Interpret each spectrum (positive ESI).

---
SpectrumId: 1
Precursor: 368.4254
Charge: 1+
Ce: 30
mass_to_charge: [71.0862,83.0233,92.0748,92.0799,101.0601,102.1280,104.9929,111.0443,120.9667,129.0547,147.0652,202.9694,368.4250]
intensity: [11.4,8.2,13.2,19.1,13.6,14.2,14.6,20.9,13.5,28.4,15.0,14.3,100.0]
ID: Tentative composition C25H54N+. A better scan would help confirm this. Much of the strong signal is not assigned to this ion. Retention time: 9.6 min.

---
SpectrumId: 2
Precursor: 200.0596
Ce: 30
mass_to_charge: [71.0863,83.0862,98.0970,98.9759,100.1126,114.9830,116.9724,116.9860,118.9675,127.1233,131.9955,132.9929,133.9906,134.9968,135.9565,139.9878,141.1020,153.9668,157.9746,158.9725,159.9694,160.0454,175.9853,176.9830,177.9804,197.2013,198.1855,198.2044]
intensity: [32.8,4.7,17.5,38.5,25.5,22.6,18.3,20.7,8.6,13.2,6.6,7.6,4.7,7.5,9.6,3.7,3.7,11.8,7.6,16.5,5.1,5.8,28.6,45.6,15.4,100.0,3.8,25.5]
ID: No confident formula. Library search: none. The spectrum may be mixed. Retention time: 9.6 min.

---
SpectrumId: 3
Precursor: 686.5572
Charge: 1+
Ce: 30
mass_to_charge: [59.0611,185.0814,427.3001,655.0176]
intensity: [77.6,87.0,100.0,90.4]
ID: Tentative composition C39H76NO8+. A better scan would help confirm this. Much of the strong signal is not assigned to this ion. Retention time: 9.6 min.

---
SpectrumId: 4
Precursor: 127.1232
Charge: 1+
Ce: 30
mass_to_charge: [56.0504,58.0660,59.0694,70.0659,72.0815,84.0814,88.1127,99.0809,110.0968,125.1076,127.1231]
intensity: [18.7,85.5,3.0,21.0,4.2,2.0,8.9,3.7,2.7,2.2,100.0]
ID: Ion C7H15N2+, likely [M+H]+ of C7H14N2; structure open. Confidence 0.71. Retention time: 9.6 min.
Fragment ions: m/z 127.1231 precursor; m/z 88.1127 C5H14N+ (loss of C2HN); m/z 72.0815 C4H10N+ (loss of C3H5N); m/z 70.0659 C4H8N+ (loss of C3H7N); m/z 58.0660 C3H8N+ (loss of C4H7N); m/z 56.0504 C3H6N+ (loss of C4H9N)

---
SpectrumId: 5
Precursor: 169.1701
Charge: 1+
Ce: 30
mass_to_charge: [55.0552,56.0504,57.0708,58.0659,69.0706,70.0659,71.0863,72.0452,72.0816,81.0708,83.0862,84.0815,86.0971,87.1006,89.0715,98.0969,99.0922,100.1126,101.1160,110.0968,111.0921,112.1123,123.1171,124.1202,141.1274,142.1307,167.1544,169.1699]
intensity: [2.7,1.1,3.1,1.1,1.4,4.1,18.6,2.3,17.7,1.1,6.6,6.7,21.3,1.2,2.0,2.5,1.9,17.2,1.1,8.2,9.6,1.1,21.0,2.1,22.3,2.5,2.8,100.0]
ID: Tentative composition C10H21N2+. Confidence 0.56. Retention time: 9.6 min.
Fragment ions: m/z 169.1699 precursor; m/z 123.1171 C9H15+ (loss of CH6N2); m/z 112.1123 C7H14N+ (loss of C3H7N); m/z 111.0921 C6H11N2+ (loss of C4H10); m/z 110.0968 C7H12N+ (loss of C3H9N); m/z 100.1126 C6H14N+ (loss of C4H7N); m/z 99.0922 C5H11N2+ (loss of C5H10); m/z 98.0969 C6H12N+ (loss of C4H9N); m/z 86.0971 C5H12N+ (loss of C5H9N); m/z 84.0815 C5H10N+ (loss of C5H11N); m/z 83.0862 C6H11+ (loss of C4H10N2); m/z 81.0708 C6H9+ (loss of C4H12N2); m/z 72.0816 C4H10N+ (loss of C6H11N); m/z 71.0863 C5H11+ (loss of C5H10N2); m/z 70.0659 C4H8N+ (loss of C6H13N); m/z 69.0706 C5H9+; m/z 58.0659 C3H8N+; m/z 57.0708 C4H9+; m/z 56.0504 C3H6N+; m/z 55.0552 C4H7+

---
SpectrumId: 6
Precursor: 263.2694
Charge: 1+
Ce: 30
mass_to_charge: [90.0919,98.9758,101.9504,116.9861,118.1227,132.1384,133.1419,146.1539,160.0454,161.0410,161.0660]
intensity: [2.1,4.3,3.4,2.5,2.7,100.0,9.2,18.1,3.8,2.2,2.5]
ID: Ion C14H35N2O2+, likely [2M+H]+ of C7H17NO; structure open. Class: Organonitrogen compounds. This ion alone may not settle the call. Confidence 0.71. Retention time: 9.6 min.
Fragment ions: m/z 146.1539 C8H20NO+; m/z 132.1384 C7H18NO+

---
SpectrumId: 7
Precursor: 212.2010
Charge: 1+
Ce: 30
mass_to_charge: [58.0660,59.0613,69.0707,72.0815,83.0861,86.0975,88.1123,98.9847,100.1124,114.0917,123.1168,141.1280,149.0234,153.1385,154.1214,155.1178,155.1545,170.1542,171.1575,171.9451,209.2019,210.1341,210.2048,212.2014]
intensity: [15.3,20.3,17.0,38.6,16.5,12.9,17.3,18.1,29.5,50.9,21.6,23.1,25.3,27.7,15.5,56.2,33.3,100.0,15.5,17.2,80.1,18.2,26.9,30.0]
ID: Ion C13H26NO+, likely [M+H]+ of C13H25NO; structure open. Retention time: 9.6 min.

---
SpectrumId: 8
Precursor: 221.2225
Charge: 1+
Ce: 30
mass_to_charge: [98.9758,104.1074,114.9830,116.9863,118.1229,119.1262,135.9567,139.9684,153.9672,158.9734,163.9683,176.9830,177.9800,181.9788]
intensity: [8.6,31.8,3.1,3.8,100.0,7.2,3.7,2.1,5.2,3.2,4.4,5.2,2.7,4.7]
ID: Low-mass fragments fit 118.1229 C6H16NO+, 104.1074 C5H14NO+. Often a marker: 104.1074 (choline); isomers are possible. No confident formula. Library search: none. Retention time: 9.7 min.

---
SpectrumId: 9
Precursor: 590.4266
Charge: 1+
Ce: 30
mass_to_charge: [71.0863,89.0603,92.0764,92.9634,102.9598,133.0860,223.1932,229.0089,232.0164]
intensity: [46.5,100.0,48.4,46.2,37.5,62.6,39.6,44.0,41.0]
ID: Tentative composition C31H60NO9+. Confidence 0.74. Retention time: 9.7 min.
Fragment ions: m/z 71.0863 C5H11+

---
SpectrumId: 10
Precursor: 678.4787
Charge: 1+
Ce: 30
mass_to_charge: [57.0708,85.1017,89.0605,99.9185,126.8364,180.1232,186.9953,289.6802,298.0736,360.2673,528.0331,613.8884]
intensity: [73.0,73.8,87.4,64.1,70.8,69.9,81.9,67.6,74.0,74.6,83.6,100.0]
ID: Tentative composition C35H68NO11+. A better scan would help confirm this. Retention time: 9.7 min.

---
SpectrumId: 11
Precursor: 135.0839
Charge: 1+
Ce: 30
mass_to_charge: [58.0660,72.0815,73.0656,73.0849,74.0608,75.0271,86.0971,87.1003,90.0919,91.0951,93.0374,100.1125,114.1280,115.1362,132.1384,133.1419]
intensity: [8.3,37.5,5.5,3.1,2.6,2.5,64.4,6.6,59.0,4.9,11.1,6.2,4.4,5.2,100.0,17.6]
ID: Losses from the precursor: C3H6 to 93.0374. Low-mass fragments fit 73.0656 C4H9O+, 72.0815 C4H10N+. No confident formula. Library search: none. Retention time: 9.7 min.

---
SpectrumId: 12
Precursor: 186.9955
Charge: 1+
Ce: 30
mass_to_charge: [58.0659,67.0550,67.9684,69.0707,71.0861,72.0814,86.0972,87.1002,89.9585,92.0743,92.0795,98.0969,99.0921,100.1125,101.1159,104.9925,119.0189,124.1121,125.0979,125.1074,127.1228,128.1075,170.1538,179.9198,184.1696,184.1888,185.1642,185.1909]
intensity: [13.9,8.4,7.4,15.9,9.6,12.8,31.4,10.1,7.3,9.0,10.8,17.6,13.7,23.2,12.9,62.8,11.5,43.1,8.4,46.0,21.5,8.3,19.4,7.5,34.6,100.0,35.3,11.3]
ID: No confident formula. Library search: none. Retention time: 9.7 min.

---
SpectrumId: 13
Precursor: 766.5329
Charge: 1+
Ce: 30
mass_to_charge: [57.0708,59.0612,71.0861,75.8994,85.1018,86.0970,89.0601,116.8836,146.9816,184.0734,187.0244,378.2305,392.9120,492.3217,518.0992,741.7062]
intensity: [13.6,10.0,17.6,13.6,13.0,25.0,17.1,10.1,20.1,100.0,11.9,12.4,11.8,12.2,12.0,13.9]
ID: Low-mass fragments fit 89.0601 C4H9O2+, 86.0970 C5H12N+, 85.1018 C6H13+, 71.0861 C5H11+. Often a marker: 89.0601 (polyethylene glycol unit); isomers are possible. No confident formula. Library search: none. Retention time: 9.7 min.

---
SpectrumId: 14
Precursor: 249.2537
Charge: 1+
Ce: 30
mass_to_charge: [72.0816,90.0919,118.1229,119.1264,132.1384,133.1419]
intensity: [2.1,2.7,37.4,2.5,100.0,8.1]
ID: Low-mass fragments fit 132.1384 C7H18NO+, 118.1229 C6H16NO+. No confident formula. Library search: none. Retention time: 9.7 min.

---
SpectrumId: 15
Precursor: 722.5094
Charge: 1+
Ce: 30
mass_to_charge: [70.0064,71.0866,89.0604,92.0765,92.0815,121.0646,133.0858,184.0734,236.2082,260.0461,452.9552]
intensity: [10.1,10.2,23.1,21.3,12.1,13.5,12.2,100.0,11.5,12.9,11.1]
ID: Composition C41H73NO7P+; not identified further. Class: Glycerophospholipids. A better scan would help confirm this. Confidence 0.90. Retention time: 9.7 min.
Fragment ions: m/z 260.0461 C10H13O6P+•; m/z 184.0734 C5H15NO4P+; m/z 121.0646 C8H9O+; m/z 71.0866 C5H11+

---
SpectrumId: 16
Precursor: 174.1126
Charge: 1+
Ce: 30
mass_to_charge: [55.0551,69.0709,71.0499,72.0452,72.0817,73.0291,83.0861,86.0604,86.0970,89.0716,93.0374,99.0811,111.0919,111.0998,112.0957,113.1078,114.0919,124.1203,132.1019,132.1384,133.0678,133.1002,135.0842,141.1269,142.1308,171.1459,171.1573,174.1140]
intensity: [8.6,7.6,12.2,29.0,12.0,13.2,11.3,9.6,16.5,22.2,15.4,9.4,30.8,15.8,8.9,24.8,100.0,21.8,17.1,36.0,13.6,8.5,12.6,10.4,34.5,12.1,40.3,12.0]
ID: Ion C8H16NO3+, likely [M+H]+ of C8H15NO3; structure open. Much of the strong signal is not assigned to this ion. Retention time: 9.7 min.

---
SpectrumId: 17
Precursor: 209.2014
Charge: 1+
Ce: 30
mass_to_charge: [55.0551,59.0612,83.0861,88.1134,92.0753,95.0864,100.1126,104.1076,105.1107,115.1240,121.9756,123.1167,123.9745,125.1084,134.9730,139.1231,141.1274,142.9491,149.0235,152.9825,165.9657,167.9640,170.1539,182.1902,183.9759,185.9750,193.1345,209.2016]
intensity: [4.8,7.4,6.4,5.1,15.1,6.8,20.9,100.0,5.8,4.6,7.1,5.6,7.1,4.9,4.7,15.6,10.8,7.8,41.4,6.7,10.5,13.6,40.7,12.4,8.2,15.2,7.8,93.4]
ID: Tentative composition C13H25N2+. The call may need more than this one scan. Much of the strong signal is not assigned to this ion. Retention time: 9.8 min.

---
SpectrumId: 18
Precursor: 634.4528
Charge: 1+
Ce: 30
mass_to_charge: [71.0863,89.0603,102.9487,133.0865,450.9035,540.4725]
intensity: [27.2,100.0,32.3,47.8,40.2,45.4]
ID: Tentatively Nonoxynol-9, CCCCCCCCCc1ccc(OCCOCCOCCOCCOCCOCCOCCOCCOCCO)cc1 (C33H60O10, [M+NH4]+). Confidence 0.65. Retention time: 9.8 min.
Possible structures for C33H60O10 [M+NH4]+ (probability): 0.65 Nonoxynol-9, CCCCCCCCCc1ccc(OCCOCCOCCOCCOCCOCCOCCOCCOCCO)cc1; 0.35 not listed
Fragment ions: m/z 133.0865 C6H13O3+; m/z 89.0603 C4H9O2+; m/z 71.0863 C5H11+

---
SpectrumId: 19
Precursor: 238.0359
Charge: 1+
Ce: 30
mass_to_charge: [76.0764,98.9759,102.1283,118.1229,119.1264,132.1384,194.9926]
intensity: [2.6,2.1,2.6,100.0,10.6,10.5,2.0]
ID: No confident formula. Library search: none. The spectrum may be mixed. Retention time: 9.8 min.

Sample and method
Sample origin: Homo sapiens
Acquired on: Thermo Q Exactive Orbitrap
Study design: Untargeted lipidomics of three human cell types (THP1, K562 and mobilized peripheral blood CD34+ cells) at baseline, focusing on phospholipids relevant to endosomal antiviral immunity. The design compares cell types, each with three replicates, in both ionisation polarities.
Genotype: IFITM3 overexpression
Strain: K562
Material: cultured cells
Sample metadata: chromatography: Reversed phase; ACQUITY UPLC HSS T3 (150 x 2.1mm,1.8um); group: K562 Oe-IFITM3
Data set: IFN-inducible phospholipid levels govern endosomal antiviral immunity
